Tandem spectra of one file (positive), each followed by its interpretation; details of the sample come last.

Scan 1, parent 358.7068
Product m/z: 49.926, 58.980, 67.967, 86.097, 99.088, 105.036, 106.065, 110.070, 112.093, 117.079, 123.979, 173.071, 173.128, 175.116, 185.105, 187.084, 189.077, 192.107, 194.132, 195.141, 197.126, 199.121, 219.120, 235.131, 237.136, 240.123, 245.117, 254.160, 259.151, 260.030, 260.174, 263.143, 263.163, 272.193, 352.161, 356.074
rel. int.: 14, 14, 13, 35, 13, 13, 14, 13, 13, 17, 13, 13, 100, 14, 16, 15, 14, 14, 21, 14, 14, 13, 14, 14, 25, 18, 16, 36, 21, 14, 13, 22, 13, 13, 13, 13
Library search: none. No formula scored well. By mass alone: 106.065 C7H8N+, 86.097 C5H12N+. RT = 3.7 min

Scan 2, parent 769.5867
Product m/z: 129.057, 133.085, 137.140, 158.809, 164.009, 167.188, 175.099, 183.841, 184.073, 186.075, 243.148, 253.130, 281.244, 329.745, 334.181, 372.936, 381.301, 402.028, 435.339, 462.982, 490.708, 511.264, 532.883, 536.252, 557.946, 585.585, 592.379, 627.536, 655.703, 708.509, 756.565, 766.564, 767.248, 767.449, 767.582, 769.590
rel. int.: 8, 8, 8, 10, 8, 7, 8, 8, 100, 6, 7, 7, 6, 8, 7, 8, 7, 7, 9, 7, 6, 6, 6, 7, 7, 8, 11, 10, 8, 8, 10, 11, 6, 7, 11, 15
Tentatively the lipid SM 38:4;O3 (C43H81N2O7P, [M+H]+). RT = 9.3 min.
Fragment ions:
164.009 C4H7NO4P+
253.130 C9H22N2O4P+
334.181 C22H24NO2+
769.590 precursor

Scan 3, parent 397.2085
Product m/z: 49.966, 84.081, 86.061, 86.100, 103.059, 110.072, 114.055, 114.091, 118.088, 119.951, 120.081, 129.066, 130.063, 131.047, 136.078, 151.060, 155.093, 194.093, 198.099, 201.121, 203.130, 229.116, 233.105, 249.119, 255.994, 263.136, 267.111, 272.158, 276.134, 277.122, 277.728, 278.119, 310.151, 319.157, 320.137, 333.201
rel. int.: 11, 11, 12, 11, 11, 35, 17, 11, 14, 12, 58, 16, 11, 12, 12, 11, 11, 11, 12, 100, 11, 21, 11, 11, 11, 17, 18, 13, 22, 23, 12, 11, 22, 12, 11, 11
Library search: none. No formula scored well. By mass alone: 129.066 C5H9N2O2+, 120.081 C8H10N+, 114.055 C5H8NO2+, 86.061 C4H8NO+, 84.081 C5H10N+. RT = 4.1 min

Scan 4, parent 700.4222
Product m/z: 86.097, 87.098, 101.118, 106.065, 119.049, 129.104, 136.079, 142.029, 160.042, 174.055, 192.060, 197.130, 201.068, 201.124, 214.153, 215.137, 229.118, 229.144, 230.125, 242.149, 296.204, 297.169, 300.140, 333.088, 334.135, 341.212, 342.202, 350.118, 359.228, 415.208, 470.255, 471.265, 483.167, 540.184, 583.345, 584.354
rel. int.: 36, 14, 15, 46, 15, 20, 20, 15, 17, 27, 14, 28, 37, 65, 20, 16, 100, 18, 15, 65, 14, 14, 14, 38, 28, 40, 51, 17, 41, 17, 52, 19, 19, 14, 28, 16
Best ion formula, uncertain: C32H58N7O10+. This scan alone may not settle the call. RT = 4.4 min.
Fragment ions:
86.097 C5H12N+
106.065 C7H8N+
119.049 C8H7O+
174.055 C10H8NO2+
197.130 C10H17N2O2+
201.068 C16H9+
201.124 C9H17N2O3+
229.118 C10H17N2O4+
230.125 C8H16N5O3+
242.149 C11H20N3O3+
296.204 C9H26N7O4+
359.228 C16H31N4O5+
415.208 C19H31N2O8+
470.255 C16H36N7O9+
471.265 C18H39N4O10+

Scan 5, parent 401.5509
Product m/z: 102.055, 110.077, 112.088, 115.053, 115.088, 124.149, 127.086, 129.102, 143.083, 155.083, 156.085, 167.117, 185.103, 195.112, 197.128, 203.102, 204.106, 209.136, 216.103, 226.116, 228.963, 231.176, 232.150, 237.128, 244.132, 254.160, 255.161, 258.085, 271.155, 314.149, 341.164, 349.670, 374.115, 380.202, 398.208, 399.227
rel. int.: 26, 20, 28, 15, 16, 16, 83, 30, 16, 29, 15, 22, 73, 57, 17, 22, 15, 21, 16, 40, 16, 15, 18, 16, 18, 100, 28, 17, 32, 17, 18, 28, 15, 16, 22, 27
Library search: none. No formula scored well. By mass alone: 115.088 C5H11N2O+, 102.055 C4H8NO2+. RT = 2.7 min

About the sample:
Species: Homo sapiens
Instrument: maXis
Material: sputum
Method: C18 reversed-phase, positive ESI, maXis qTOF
Project: Cross Sectional CF Sputum Samples
